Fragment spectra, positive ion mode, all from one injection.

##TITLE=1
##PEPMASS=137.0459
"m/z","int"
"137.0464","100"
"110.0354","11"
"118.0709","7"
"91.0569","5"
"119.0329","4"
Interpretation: Tentatively Allopurinol, Oc1ncnc2n[nH]cc12 (C5H4N4O, [M+H]+). Eluted at 0.5 min.

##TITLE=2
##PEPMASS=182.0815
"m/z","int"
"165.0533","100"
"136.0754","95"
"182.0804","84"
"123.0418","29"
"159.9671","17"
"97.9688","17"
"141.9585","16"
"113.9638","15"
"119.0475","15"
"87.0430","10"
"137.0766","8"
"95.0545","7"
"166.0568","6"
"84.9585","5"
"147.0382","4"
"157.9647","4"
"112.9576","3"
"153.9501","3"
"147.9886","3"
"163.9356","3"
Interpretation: [M+H]+ of C9H11NO3: Tyrosine, NC(Cc1ccc(O)cc1)C(=O)O. Class: Carboxylic acids and derivatives. This scan alone may not settle the call. Estimated probability 0.91. Eluted at 0.6 min.
Peak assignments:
  87.0430 C4H7O2+ (loss of C5H5NO)
  136.0754 C8H10NO+ tyrosine immonium
  165.0533 C9H9O3+ (loss of NH3)
  182.0804 precursor
Possible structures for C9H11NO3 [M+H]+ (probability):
  Tyrosine, NC(Cc1ccc(O)cc1)C(=O)O: 0.91
  other: 0.09

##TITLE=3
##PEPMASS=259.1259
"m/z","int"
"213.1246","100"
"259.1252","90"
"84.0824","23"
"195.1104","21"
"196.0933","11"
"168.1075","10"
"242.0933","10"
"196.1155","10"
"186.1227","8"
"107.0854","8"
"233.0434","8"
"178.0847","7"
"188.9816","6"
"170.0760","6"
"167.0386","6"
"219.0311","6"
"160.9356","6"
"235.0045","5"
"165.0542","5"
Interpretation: Losses from the precursor: CH2O2 + H2O to 195.1104. Low-mass fragments fit 107.0854 C8H11+. Eluted at 0.6 min.

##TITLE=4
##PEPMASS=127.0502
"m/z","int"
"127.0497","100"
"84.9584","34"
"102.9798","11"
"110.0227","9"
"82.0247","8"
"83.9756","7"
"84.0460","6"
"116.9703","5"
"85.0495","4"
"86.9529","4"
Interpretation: Likely formula C5H6N2O2 ([M+H]+, ion C5H7N2O2+). Eluted at 0.6 min.

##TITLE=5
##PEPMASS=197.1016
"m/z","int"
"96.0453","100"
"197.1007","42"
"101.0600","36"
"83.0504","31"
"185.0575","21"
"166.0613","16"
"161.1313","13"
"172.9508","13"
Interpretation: No confident match or formula. Eluted at 0.8 min.

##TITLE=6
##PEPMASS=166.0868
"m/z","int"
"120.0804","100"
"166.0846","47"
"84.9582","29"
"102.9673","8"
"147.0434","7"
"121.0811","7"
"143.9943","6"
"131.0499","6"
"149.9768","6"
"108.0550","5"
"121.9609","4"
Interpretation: [M+H]+ of C9H11NO2, probably Phenylalanine, NC(Cc1ccccc1)C(=O)O. Estimated probability 0.81. Eluted at 0.9 min.
Peak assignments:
  120.0804 C8H10N+ phenylalanine immonium
  131.0499 C9H7O+ (loss of H2O + NH3)
  166.0846 precursor
Possible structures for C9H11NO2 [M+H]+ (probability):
  Phenylalanine, NC(Cc1ccccc1)C(=O)O: 0.81
  other: 0.19

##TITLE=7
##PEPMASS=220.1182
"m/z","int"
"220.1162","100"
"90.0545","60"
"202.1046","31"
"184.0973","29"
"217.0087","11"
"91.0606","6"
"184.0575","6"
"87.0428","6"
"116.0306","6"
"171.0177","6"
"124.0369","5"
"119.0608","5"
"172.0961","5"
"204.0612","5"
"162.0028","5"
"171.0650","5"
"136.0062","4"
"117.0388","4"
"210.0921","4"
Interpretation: [M+H]+ of C9H17NO5, probably pantothenic acid, CC(C)(CO)C(O)C(=O)NCCC(=O)O. Class: Organooxygen compounds. This scan alone may not settle the call. Estimated probability 0.86. Eluted at 1.2 min.
Peak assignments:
  87.0428 C4H7O2+
  90.0545 C3H8NO2+
  171.0650 C8H11O4+ (loss of CH7NO)
  172.0961 C8H14NO3+ (loss of CH4O2)
  184.0973 C9H14NO3+ (loss of 2 H2O)
  220.1162 precursor
Possible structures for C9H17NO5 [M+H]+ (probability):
  pantothenic acid, CC(C)(CO)C(O)C(=O)NCCC(=O)O: 0.86
  other: 0.14

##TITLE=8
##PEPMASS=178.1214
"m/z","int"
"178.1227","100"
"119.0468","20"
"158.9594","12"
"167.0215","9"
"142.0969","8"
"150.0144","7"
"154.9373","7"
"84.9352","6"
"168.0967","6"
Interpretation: Ion formula C11H16NO+; adduct and structure open. This scan alone may not settle the call. Eluted at 1.8 min.

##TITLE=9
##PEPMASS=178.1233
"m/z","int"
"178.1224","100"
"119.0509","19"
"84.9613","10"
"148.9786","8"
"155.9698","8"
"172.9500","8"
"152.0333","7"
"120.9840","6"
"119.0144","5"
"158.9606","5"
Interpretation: Tentative composition C11H16NO+. This scan alone may not settle the call. Eluted at 1.8 min.

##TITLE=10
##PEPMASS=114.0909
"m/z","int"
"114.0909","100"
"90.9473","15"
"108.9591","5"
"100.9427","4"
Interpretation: Reads as inorganic or metal-containing ion. Estimated probability 0.80. Eluted at 1.9 min.

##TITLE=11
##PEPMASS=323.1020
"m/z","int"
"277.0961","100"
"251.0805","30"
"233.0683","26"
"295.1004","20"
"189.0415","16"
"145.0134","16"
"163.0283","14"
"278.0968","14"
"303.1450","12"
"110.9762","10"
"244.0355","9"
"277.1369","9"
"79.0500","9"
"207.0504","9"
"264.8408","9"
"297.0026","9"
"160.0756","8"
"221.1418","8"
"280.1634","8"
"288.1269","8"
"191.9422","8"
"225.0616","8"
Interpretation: Tentative composition C18H15N2O4+. Estimated probability 0.62. Eluted at 2.1 min.
Peak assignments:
  160.0756 C10H10NO+
  189.0415 C10H7NO3+•
  233.0683 C12H11NO4+•
  251.0805 C15H11N2O2+ (loss of C3H4O2)
  277.0961 C17H13N2O2+ (loss of CH2O2)

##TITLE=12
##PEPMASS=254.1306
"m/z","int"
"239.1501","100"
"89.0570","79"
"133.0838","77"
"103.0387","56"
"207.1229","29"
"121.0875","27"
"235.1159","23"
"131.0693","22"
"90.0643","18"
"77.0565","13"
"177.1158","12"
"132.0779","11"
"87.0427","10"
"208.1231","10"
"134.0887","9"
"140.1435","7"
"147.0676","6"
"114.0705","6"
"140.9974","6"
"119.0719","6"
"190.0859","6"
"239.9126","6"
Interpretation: Low-mass fragments fit 140.1435 C9H18N+. Eluted at 2.1 min.

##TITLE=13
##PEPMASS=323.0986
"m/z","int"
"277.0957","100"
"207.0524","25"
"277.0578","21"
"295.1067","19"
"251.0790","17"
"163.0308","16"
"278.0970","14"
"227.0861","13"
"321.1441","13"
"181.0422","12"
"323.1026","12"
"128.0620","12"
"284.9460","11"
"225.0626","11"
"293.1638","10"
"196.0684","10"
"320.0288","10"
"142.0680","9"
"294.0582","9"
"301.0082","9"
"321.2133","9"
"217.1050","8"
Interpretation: Tentatively CC(C)(C)c1onc(OCP(=O)(O)O)c1CC(N)C(=O)O (C11H19N2O7P, [M+H]+). This scan alone may not settle the call. Estimated probability 0.52. Eluted at 2.2 min.
Peak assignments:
  207.0524 C6H12N2O4P+
  225.0626 C6H14N2O5P+ (loss of C5H6O2)
  251.0790 C8H16N2O5P+ (loss of C3H4O2)
  277.0578 C9H14N2O6P+ (loss of C2H6O)
  277.0957 C10H18N2O5P+ (loss of CH2O2)
  323.1026 precursor
Possible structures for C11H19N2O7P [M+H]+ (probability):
  CC(C)(C)c1onc(OCP(=O)(O)O)c1CC(N)C(=O)O: 0.52
  other: 0.48

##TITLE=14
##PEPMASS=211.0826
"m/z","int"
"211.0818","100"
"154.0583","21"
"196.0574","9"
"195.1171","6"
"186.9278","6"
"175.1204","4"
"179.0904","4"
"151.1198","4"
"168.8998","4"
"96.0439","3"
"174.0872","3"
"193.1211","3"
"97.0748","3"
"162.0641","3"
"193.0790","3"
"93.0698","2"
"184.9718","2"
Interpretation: Tentative composition C8H11N4O3+. Eluted at 2.2 min.

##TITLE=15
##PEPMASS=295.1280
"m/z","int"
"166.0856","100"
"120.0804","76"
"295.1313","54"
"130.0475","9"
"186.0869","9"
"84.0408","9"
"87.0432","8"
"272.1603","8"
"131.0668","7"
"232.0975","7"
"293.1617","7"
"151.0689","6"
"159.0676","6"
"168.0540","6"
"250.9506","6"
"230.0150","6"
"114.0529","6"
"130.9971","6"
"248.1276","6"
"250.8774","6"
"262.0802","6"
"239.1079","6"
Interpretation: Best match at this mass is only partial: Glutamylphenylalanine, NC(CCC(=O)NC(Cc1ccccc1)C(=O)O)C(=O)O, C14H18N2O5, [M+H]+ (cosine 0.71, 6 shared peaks). Losses from the precursor: C5H7NO3 to 166.0856. Low-mass fragments fit 120.0804 C8H10N+, 87.0432 C4H7O2+. Often a marker: 120.0804 (phenylalanine immonium); isomers are possible. Eluted at 2.3 min.

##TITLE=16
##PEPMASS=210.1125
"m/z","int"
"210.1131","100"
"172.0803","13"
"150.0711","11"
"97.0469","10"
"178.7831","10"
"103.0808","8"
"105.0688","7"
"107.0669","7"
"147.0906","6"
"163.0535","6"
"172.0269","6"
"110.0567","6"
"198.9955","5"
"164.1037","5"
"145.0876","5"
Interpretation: Ion formula C11H16NO3+; adduct and structure open. Eluted at 2.3 min.

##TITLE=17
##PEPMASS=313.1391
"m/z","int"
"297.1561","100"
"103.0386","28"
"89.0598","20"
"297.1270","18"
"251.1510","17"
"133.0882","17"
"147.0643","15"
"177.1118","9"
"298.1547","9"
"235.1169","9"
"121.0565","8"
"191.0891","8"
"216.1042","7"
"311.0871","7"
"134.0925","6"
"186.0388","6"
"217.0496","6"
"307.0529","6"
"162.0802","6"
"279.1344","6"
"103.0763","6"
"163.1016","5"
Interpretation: Ion formula C14H21N2O6+; adduct and structure open. This ion alone may not settle the call. Some main peaks are unassigned, so the spectrum may be mixed. Eluted at 2.3 min.

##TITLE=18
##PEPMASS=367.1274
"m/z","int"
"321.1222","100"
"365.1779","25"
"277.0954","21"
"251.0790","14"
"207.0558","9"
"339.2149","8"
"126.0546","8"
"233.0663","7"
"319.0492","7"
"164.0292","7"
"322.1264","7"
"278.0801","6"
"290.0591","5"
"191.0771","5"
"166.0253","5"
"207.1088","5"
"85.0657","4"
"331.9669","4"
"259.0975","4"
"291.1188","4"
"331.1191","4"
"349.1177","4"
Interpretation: Tentative composition C20H19N2O5+. This scan alone may not settle the call. Estimated probability 0.79. Eluted at 2.3 min.
Peak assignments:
  85.0657 C5H9O+
  126.0546 C6H8NO2+
  207.0558 C13H7N2O+
  251.0790 C12H13NO5+•
  259.0975 C15H15O4+
  277.0954 C17H13N2O2+ (loss of C3H6O3)
  278.0801 C17H12NO3+ (loss of C3H7NO2)
  321.1222 C19H17N2O3+ (loss of CH2O2)
  349.1177 C20H17N2O4+ (loss of H2O)

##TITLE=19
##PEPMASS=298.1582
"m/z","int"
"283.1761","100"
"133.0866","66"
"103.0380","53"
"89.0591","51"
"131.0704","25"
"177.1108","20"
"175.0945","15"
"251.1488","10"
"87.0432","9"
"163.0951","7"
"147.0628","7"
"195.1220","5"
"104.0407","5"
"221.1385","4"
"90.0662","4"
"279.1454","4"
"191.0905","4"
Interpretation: Low-mass fragments fit 103.0380 C4H7O3+, 89.0591 C4H9O2+, 87.0432 C4H7O2+. Often a marker: 89.0591 (polyethylene glycol unit); isomers are possible. Eluted at 2.4 min.

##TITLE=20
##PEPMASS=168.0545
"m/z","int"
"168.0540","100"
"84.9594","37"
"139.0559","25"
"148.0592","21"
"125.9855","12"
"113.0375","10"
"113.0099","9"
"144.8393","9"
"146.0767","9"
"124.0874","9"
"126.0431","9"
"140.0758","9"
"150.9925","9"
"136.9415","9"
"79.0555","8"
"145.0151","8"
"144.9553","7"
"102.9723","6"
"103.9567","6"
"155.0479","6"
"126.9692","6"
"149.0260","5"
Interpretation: Losses from the precursor: C2H2O to 126.0431. Low-mass fragments fit 113.0375 C9H5+. Eluted at 2.4 min.

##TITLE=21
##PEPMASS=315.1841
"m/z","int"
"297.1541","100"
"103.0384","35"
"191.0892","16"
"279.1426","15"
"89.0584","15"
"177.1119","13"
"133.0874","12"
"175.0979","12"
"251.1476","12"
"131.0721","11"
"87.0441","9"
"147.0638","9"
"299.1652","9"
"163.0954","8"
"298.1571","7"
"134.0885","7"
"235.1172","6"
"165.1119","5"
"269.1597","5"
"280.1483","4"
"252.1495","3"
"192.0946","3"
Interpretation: Reads as magnesium adduct ion (MgC15H31O3S+). Estimated probability 0.50. Eluted at 2.4 min.

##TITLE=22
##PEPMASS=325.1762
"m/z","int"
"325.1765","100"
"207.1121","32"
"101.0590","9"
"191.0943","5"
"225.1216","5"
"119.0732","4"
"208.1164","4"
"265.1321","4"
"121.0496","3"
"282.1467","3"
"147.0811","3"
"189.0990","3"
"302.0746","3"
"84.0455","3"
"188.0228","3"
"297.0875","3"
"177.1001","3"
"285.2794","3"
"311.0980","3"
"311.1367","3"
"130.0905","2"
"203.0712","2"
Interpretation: Candidate ion formulas, none certain: C16H25N2O5+ (score 0.20, explains 63%). Eluted at 2.4 min.

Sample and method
Organism or sample type: Homo sapiens
Instrument: maXis
Study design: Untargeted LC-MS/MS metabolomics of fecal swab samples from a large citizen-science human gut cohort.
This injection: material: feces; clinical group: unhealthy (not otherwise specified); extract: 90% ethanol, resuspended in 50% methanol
Project: AmericanGut3K dataset
MassIVE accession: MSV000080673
